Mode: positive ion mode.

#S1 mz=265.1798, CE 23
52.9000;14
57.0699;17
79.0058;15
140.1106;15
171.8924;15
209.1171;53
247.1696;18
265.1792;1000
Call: C16H25O3+; most likely C16H24O3 as [M+H]+. No structure assigned. The spectrum may be mixed. tR 2.1 min.
Peak formulas, by exact mass: 57.0699 C4H9+; 209.1171 C12H17O3+; 247.1696 C16H23O2+; 265.1792 precursor

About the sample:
Organism: Homo sapiens
Acquired on: Thermo Orbitrap Exploris 240
Study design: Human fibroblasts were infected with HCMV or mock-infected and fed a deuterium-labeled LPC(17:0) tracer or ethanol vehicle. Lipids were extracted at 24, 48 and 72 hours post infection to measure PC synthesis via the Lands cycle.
Strain: HFF-hTERT fibroblasts
Treatment: mock infection
Time: 48 hours post infection
Material: cultured fibroblast cells
Sample metadata: infection status: Uninfected
Dataset: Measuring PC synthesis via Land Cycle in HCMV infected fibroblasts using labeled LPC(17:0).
